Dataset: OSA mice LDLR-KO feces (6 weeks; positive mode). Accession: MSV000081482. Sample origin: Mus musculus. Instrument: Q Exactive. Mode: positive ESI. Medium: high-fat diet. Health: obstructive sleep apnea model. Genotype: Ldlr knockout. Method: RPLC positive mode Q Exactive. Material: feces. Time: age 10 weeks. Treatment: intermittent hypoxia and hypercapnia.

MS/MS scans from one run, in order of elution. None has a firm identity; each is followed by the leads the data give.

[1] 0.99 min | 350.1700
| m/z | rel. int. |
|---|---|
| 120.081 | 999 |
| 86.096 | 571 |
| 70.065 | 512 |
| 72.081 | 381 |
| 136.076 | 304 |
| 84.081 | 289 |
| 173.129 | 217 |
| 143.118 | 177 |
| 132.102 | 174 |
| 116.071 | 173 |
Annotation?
Ion formula probably C15H25N3NaO5+. Another ion of the same compound would help confirm this. (p = 0.52).
Annotated peaks: 70.065 C4H8N+; 72.081 C4H10N+; 84.081 C5H10N+; 86.096 C5H12N+; 116.071 C5H10NO2+; 120.081 C8H10N+; 132.102 C6H14NO2+; 136.076 C8H10NO+; 143.118 C7H15N2O+; 173.129 C8H17N2O2+ loss of C7H8NNaO3

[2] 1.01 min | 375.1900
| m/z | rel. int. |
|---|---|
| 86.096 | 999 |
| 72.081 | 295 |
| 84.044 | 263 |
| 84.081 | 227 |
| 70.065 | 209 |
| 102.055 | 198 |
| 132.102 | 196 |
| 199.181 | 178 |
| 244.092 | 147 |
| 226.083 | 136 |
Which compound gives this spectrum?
Tentatively Glu-Asn-Ile, CCC(C)C(NC(=O)C(CC(N)=O)NC(=O)C(N)CCC(=O)O)C(=O)O or a related isomer (C15H26N4O7, [M+H]+). (p = 0.50).
Annotated peaks: 70.065 C4H8N+; 72.081 C4H10N+; 84.044 C4H6NO+; 84.081 C5H10N+; 86.096 C5H12N+; 102.055 C4H8NO2+; 132.102 C6H14NO2+; 199.181 C11H23N2O+ loss of C4H4N2O6; 226.083 C9H12N3O4+ loss of C6H15NO3; 244.092 C9H14N3O5+ loss of C6H13NO2

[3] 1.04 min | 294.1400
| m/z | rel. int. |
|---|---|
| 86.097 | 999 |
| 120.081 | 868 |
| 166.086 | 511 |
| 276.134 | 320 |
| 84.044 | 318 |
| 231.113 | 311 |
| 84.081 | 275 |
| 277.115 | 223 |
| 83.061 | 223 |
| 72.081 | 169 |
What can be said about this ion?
Precursor loses NH3 to 277.115. Low-mass fragments fit 86.097 C5H12N+, 84.081 C5H10N+, 84.044 C4H6NO+, 83.061 C4H7N2+, 72.081 C4H10N+. Tentative formulas, best first: C12H21N3NaO4+ 0.15; C9H20N5O6+ 0.08.

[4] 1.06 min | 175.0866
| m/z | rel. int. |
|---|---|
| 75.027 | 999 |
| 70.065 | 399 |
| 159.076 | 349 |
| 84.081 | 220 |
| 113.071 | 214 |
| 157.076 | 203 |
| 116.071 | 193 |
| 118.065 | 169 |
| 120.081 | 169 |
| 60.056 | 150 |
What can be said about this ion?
Ion formula probably C10H11N2O+.

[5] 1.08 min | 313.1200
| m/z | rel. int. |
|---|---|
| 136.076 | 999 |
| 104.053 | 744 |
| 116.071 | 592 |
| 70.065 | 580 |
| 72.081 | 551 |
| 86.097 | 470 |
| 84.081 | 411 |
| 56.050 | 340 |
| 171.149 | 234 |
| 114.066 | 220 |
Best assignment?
[M+H]+ of C14H20N2O4S; probably Methionyl-tyrosine, CSCCC(N)C(=O)NC(Cc1ccc(O)cc1)C(=O)O or a near isomer. (p = 0.74).
Chance of each structure for C14H20N2O4S [M+H]+: Methionyl-tyrosine, CSCCC(N)C(=O)NC(Cc1ccc(O)cc1)C(=O)O (74%); not listed (26%)
Annotated peaks: 56.050 C3H6N+; 70.065 C4H8N+; 72.081 C4H10N+; 84.081 C5H10N+; 86.097 C5H12N+; 104.053 C4H10NS+; 116.071 C5H10NO2+ loss of C9H11NO2S; 136.076 C8H10NO+ loss of C6H11NO3S

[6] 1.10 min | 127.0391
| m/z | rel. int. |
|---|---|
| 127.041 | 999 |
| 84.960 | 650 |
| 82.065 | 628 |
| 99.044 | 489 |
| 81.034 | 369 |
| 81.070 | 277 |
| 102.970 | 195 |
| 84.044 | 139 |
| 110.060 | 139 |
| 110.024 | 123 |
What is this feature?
Precursor loses CO to 99.044, CH2O2 to 81.034.

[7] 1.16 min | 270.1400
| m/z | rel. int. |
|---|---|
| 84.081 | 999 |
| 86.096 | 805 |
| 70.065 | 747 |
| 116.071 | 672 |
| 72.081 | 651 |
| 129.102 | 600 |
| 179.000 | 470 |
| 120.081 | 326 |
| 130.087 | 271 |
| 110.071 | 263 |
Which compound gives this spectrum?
Low-mass fragments fit 70.065 C4H8N+.

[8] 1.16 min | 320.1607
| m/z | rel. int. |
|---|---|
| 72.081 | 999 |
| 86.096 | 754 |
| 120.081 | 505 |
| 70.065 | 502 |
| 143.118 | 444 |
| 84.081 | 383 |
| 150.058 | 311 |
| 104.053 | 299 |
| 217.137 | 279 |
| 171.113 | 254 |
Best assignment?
Ion formula probably C16H22N3O4+. Another ion of the same compound would help confirm this. (p = 0.55).
Annotated peaks: 70.065 C4H8N+; 72.081 C4H10N+; 84.081 C5H10N+; 86.096 C5H12N+; 120.081 C8H10N+; 143.118 C7H15N2O+ loss of C9H7NO3; 171.113 C8H15N2O2+ loss of C8H7NO2

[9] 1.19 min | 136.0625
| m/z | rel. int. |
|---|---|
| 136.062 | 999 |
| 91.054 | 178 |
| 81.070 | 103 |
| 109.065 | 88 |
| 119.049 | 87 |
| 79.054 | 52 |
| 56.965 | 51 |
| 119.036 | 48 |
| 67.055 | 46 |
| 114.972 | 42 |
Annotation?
Ion formula probably C5H6N5+.

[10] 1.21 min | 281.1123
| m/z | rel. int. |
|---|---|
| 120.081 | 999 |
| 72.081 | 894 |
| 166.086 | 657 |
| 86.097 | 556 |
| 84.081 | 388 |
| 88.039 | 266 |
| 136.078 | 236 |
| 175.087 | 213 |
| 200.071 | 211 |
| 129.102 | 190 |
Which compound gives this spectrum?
[M+H]+ of C13H16N2O5; probably Asp-Phe, NC(CC(=O)O)C(=O)NC(Cc1ccccc1)C(=O)O or a near isomer. (p = 0.81).
Chance of each structure for C13H16N2O5 [M+H]+: Asp-Phe, NC(CC(=O)O)C(=O)NC(Cc1ccccc1)C(=O)O (81%); not listed (19%)
Annotated peaks: 72.081 C4H10N+; 84.081 C5H10N+ loss of C8H7NO5; 86.097 C5H12N+ loss of C8H5NO5; 88.039 C3H6NO2+ loss of C10H11NO3; 120.081 C8H10N+ loss of C5H7NO5; 129.102 C6H13N2O+ loss of C7H4O4; 166.086 C9H12NO2+ loss of C4H5NO3; 175.087 C10H11N2O+ loss of C3H6O4; 200.071 C12H10NO2+ loss of CH7NO3

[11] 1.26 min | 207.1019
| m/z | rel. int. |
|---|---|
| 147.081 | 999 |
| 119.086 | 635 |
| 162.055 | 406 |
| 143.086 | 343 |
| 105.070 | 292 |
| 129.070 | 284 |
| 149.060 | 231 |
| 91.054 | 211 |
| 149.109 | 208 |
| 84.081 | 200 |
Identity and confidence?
Precursor loses C2H4O2 to 147.081, CH2O2 + H2O to 143.086. Low-mass fragments fit 143.086 C11H11+, 129.070 C10H9+, 119.086 C9H11+, 105.070 C8H9+, 91.054 C7H7+, 84.081 C5H10N+.

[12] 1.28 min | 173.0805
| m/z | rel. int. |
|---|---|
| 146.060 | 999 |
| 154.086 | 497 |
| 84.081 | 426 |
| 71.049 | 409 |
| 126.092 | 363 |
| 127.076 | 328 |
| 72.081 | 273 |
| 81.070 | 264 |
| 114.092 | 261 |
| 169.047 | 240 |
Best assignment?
Precursor loses CH2O2 to 127.076. Low-mass fragments fit 81.070 C6H9+.

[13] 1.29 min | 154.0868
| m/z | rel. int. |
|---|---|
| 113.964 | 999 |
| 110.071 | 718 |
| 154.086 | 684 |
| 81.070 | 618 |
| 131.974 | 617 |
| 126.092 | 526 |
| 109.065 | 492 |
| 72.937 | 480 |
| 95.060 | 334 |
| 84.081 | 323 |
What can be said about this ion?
Composition C8H12NO2+; not identified further.

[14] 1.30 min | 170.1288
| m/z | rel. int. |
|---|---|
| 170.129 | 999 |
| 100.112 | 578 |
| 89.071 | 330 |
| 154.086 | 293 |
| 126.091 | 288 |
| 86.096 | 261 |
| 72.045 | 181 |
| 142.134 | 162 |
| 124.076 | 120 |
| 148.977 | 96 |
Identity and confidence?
Ion formula probably C8H16N3O+. The call may need more than this one scan. (p = 0.69).
Chance of each structure for C8H15N3O [M+H]+: 2-amino-4-pentyl-1,4-dihydroimidazol-5-one, CCCCCC1N=C(N)NC1=O (31%); not listed (69%)
Annotated peaks: 72.045 C3H6NO+ loss of C5H10N2; 86.096 C5H12N+ loss of C3H4N2O; 89.071 C3H9N2O+ loss of C5H7N; 100.112 C6H14N+ loss of C2H2N2O; 124.076 C7H10NO+ loss of CH6N2; 126.091 C7H12NO+ loss of CH4N2; 142.134 C7H16N3+ loss of CO; 170.129 C8H16N3O+ precursor

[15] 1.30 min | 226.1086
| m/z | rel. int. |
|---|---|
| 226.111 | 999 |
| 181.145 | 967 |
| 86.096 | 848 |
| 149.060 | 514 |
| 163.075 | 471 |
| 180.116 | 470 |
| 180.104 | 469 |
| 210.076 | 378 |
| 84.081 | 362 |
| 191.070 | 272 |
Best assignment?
Precursor loses CH2O2 to 180.104. Low-mass fragments fit 86.096 C5H12N+, 84.081 C5H10N+.

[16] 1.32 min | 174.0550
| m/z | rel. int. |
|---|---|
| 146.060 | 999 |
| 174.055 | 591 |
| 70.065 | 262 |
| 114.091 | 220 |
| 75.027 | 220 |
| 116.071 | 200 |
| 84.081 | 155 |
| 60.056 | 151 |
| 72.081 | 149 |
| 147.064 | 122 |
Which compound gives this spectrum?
C10H8NO2+; most likely C10H7NO2 as [M+H]+. No structure assigned.

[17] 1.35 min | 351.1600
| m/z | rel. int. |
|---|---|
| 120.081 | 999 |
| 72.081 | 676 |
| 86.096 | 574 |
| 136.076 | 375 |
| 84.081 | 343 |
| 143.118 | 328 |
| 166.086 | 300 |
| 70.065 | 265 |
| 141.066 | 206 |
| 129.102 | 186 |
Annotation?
Low-mass fragments fit 120.081 C8H10N+, 86.096 C5H12N+, 84.081 C5H10N+, 72.081 C4H10N+, 70.065 C4H8N+. Tentative formulas, best first: C14H27N2O6S+ 0.13.

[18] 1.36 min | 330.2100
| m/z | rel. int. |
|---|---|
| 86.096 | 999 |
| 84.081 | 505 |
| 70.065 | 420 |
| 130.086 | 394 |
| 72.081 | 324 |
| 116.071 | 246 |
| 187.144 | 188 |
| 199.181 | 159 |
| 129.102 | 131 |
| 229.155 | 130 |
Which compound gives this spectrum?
Low-mass fragments fit 116.071 C5H10NO2+, 86.096 C5H12N+, 84.081 C5H10N+, 72.081 C4H10N+, 70.065 C4H8N+. Tentative formulas, best first: C17H32NO3S+ 0.31.

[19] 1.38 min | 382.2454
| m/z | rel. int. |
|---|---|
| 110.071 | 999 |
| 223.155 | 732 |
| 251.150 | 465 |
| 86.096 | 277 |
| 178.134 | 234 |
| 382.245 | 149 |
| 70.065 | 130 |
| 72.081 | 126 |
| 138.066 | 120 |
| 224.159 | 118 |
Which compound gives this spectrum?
Tentatively CCC(C)C(NC(=O)C(Cc1cnc[nH]1)NC(=O)C(N)CC(C)C)C(=O)O or a related isomer (C18H31N5O4, [M+H]+). (p = 0.52).
Annotated peaks: 70.065 C4H8N+; 72.081 C4H10N+; 86.096 C5H12N+; 110.071 C5H8N3+; 138.066 C6H8N3O+; 178.134 C10H16N3+; 223.155 C11H19N4O+ loss of C7H13NO3; 251.150 C12H19N4O2+ loss of C6H13NO2; 382.245 C18H32N5O4+ precursor

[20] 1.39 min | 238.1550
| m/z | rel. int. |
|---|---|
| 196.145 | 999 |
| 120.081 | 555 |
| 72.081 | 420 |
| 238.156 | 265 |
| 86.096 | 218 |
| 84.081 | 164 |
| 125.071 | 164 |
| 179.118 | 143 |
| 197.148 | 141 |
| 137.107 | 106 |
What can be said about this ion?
C12H20N3O2+; most likely C12H19N3O2 as [M+H]+. No structure assigned. (p = 0.77).
Annotated peaks: 72.081 C4H10N+ loss of C8H10N2O2; 84.081 C5H10N+ loss of C7H10N2O2; 86.096 C5H12N+ loss of C7H8N2O2; 120.081 C8H10N+ loss of C4H10N2O2; 125.071 C6H9N2O+ loss of C6H11NO; 137.107 C8H13N2+ loss of C4H7NO2; 179.118 C10H15N2O+ loss of C2H5NO; 196.145 C10H18N3O+ loss of C2H2O; 238.156 C12H20N3O2+ precursor

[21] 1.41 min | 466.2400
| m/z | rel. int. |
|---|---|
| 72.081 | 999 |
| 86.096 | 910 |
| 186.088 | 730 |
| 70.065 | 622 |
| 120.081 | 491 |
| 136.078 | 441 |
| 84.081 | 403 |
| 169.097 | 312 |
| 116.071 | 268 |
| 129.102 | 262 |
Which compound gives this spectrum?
Low-mass fragments fit 120.081 C8H10N+, 116.071 C5H10NO2+, 86.096 C5H12N+, 84.081 C5H10N+, 72.081 C4H10N+, 70.065 C4H8N+.

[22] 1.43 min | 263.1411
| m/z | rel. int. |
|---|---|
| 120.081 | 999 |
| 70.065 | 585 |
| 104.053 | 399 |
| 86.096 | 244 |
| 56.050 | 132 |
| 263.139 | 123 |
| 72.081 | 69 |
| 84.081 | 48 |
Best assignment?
Tentatively Prolylyphenylalanine, O=C(O)C(Cc1ccccc1)NC(=O)C1CCCN1 or a related isomer (C14H18N2O3, [M+H]+). Likely class: Carboxylic acids and derivatives. (p = 0.69).
Chance of each structure for C14H18N2O3 [M+H]+: Prolylyphenylalanine, O=C(O)C(Cc1ccccc1)NC(=O)C1CCCN1 (69%); not listed (31%)
Annotated peaks: 56.050 C3H6N+; 70.065 C4H8N+ loss of C10H11NO3; 72.081 C4H10N+ loss of C10H9NO3; 84.081 C5H10N+ loss of C9H9NO3; 86.096 C5H12N+ loss of C9H7NO3; 120.081 C8H10N+ loss of C6H9NO3; 263.139 C14H19N2O3+ precursor

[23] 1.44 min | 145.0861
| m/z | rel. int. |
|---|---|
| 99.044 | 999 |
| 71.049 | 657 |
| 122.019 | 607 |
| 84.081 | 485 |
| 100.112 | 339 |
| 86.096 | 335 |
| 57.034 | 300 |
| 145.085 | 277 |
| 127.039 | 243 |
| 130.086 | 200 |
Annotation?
Precursor loses C2H6O to 99.044. Low-mass fragments fit 84.081 C5H10N+, 57.034 C3H5O+.

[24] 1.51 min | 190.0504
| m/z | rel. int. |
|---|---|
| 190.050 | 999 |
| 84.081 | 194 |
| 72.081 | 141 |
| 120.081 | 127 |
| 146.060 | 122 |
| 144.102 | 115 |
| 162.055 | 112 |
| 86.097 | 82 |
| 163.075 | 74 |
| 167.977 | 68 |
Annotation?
Ion formula probably C10H8NO3+. A better scan would help confirm this.

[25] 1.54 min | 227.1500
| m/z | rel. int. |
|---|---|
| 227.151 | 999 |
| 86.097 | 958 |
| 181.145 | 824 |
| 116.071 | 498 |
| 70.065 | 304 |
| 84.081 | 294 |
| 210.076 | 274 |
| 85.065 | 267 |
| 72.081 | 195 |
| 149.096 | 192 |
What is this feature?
Ion formula probably C10H19N4O2+. (p = 0.69).
Annotated peaks: 70.065 C4H8N+ loss of C6H11N3O2; 72.081 C4H10N+ loss of C6H9N3O2; 84.081 C5H10N+ loss of C5H9N3O2; 85.065 C5H9O+ loss of C5H10N4O; 86.097 C5H12N+ loss of C5H7N3O2; 116.071 C5H10NO2+ loss of C5H9N3; 181.145 C9H17N4+ loss of CH2O2; 227.151 C10H19N4O2+ precursor

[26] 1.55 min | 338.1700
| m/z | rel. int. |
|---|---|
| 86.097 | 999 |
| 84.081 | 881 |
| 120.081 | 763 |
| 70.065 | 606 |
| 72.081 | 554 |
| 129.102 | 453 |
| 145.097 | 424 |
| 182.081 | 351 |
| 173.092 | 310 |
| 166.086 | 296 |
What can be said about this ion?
C16H24N3O5+; most likely C16H23N3O5 as [M+H]+. No structure assigned. (p = 0.80).
Chance of each structure for C16H23N3O5 [M+H]+: Thr-Ala-Phe, CC(NC(=O)C(N)C(C)O)C(=O)NC(Cc1ccccc1)C(=O)O (21%); not listed (79%)
Annotated peaks: 70.065 C4H8N+; 72.081 C4H10N+; 84.081 C5H10N+; 86.097 C5H12N+; 120.081 C8H10N+; 129.102 C6H13N2O+; 145.097 C6H13N2O2+ loss of C10H11NO3; 166.086 C9H12NO2+ loss of C7H12N2O3; 173.092 C7H13N2O3+ loss of C9H11NO2; 182.081 C9H12NO3+ loss of C7H12N2O2

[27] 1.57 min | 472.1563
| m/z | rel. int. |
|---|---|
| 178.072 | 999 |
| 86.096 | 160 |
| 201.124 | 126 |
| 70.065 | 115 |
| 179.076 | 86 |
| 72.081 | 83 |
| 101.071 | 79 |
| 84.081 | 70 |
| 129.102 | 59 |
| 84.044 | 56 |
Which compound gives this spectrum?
Tentatively 10-Formyldihydrofolate, Nc1nc2c(c(=O)[nH]1)N=C(CN(C=O)c1ccc(C(=O)NC(CCC(=O)O)C(=O)O)cc1)CN2 (C20H21N7O7, [M+H]+). Likely class: Carboxylic acids and derivatives. (p = 0.66).
Chance of each structure for C20H21N7O7 [M+H]+: 10-Formyldihydrofolate, Nc1nc2c(c(=O)[nH]1)N=C(CN(C=O)c1ccc(C(=O)NC(CCC(=O)O)C(=O)O)cc1)CN2 (66%); Nc1nc2c(c(=O)[nH]1)N=C(CNc1ccc(C(=O)NC(CCC(=O)OC=O)C(=O)O)cc1)CN2 (7%); Nc1nc2c(c(=O)[nH]1)N(C=O)C(CNc1ccc(C(=O)NC(CCC(=O)O)C(=O)O)cc1)C=N2 (5%); Nc1nc2c(c(=O)[nH]1)N=C(CNc1ccc(C(=O)N(C=O)C(CCC(=O)O)C(=O)O)cc1)CN2 (4%); not listed (18%)
Annotated peaks: 70.065 C4H8N+; 72.081 C4H10N+; 84.044 C4H6NO+; 84.081 C5H10N+; 86.096 C5H12N+; 101.071 C4H9N2O+; 129.102 C6H13N2O+

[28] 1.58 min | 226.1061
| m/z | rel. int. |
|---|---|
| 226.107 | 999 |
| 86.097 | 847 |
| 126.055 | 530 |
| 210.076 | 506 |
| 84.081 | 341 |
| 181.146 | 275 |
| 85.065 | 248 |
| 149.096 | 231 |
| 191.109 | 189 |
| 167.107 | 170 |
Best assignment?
Low-mass fragments fit 86.097 C5H12N+, 84.081 C5H10N+. Tentative formulas, best first: C11H16NO4+ 0.17.

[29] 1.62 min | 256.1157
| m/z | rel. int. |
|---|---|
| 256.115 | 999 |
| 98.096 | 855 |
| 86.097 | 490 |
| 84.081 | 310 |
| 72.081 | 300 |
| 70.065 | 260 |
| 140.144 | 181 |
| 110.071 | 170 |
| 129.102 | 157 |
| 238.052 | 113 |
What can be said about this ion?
C10H19NNaO5+; most likely C10H19NO5 as [M+Na]+. No structure assigned. (p = 0.72).
Chance of each structure for C10H19NO5 [M+Na]+: Hopantenic acid, CC(C)(CO)C(O)C(=O)NCCCC(=O)O (45%); not listed (55%)
Annotated peaks: 70.065 C4H8N+ loss of C6H11NaO5; 72.081 C4H10N+ loss of C6H9NaO5; 84.081 C5H10N+ loss of C5H9NaO5; 86.097 C5H12N+ loss of C5H7NaO5; 98.096 C6H12N+ loss of C4H7NaO5; 256.115 C10H19NNaO5+ precursor

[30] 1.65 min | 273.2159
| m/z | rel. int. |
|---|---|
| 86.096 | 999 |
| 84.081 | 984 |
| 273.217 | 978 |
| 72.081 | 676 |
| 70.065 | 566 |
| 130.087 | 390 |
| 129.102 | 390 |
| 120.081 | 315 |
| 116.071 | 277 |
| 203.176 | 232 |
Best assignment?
Ion formula probably C14H29N2O3+. (p = 0.55).
Annotated peaks: 70.065 C4H8N+; 72.081 C4H10N+; 84.081 C5H10N+ loss of C9H19NO3; 86.096 C5H12N+ loss of C9H17NO3; 116.071 C5H10NO2+ loss of C9H19NO; 120.081 C8H10N+ loss of C6H19NO3; 129.102 C6H13N2O+ loss of C8H16O2; 130.087 C6H12NO2+ loss of C8H17NO; 203.176 C10H23N2O2+ loss of C4H6O; 273.217 C14H29N2O3+ precursor

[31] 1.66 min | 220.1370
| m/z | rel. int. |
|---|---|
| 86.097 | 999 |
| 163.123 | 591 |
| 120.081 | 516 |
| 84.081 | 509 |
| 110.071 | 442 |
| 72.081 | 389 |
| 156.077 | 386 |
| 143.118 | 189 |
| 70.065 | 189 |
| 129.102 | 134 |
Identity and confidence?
Low-mass fragments fit 86.097 C5H12N+, 84.081 C5H10N+, 72.081 C4H10N+, 70.065 C4H8N+.

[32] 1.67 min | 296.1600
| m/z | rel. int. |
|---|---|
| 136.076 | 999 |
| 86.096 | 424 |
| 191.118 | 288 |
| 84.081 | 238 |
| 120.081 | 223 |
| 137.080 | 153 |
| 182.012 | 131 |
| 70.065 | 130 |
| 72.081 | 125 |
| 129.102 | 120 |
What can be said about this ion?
Low-mass fragments fit 120.081 C8H10N+, 86.096 C5H12N+, 84.081 C5H10N+, 72.081 C4H10N+, 70.065 C4H8N+. Tentative formulas, best first: C14H22N3O4+ 0.27.

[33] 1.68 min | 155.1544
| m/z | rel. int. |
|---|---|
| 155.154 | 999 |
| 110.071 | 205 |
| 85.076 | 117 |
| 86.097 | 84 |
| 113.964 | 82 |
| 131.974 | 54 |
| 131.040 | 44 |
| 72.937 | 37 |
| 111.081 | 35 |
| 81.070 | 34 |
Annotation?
Low-mass fragments fit 86.097 C5H12N+, 85.076 C4H9N2+, 81.070 C6H9+.

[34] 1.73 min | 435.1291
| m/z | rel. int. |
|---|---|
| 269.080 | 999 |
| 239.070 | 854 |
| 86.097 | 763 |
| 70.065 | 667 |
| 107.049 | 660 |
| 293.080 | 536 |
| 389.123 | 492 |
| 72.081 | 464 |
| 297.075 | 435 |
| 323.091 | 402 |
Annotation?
Precursor loses CH2O2 to 389.123. Low-mass fragments fit 86.097 C5H12N+, 72.081 C4H10N+, 70.065 C4H8N+. Tentative formulas, best first: C22H19N4O6+ 0.15.
